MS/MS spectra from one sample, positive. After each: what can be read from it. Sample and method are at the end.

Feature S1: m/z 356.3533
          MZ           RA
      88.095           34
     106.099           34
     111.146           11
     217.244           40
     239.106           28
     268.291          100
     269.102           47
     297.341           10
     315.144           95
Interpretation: Best ion formula, uncertain: C22H46NO2+. Some main peaks are unassigned, so the spectrum may be mixed. RT = 1541 s

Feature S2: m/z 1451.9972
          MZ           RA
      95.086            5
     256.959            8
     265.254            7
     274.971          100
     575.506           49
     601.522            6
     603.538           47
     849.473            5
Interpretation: C79H146NaO17P2+; most likely C79H146O17P2 as [M+Na]+. No structure assigned. Likely class: Glycerophospholipids. Estimated probability 0.78. RT = 1538 s

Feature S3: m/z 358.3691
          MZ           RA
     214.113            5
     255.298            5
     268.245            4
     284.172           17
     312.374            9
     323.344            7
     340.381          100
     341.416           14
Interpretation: Best ion formula, uncertain: C22H48NO2+. This scan alone may not settle the call. RT = 1535 s

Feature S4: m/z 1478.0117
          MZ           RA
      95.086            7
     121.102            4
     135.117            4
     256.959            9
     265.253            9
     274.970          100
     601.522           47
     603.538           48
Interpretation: Peaks explained: 274.970 C3H10NaO9P2+, 265.253 C18H33O+, 256.959 C3H8NaO8P2+. A weak lead: CL 72:5, C81H148O17P2, [M+Na]+. Estimated probability 0.58. RT = 1537 s

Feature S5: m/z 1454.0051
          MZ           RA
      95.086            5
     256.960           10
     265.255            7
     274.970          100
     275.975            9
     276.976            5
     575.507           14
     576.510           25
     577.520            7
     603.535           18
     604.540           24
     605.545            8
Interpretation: A weak lead: CL 70:4, C79H146O17P2, [M+Na]+. What was isolated is the M+2 isotope of that ion. Estimated probability 0.52. RT = 1533 s

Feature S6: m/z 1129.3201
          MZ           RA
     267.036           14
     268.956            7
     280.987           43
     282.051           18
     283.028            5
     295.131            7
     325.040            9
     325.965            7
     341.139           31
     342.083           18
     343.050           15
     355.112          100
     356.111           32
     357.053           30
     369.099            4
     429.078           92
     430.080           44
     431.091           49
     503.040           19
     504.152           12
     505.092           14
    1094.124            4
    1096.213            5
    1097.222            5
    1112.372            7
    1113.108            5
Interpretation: Likely siloxane background ion. This scan alone may not settle the call. Estimated probability 0.93. RT = 1539 s

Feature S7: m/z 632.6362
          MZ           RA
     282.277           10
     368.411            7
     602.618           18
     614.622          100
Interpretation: The ion is C42H82NO2+. This scan alone may not settle the call. RT = 1534 s

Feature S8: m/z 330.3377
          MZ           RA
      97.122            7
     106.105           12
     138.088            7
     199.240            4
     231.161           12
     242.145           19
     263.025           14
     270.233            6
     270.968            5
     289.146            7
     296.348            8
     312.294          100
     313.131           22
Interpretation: Best ion formula, uncertain: C20H44NO2+. Some main peaks are unassigned, so the spectrum may be mixed. RT = 1537 s

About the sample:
Organism: Homo sapiens
Instrument: LTQ Orbitrap Velos
Study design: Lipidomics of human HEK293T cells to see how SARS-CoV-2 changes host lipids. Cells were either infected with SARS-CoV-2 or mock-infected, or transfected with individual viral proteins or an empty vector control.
Time: 48 h
Strain: HEK293T
Treatment: viral protein S plasmid
Material: cells
Dataset: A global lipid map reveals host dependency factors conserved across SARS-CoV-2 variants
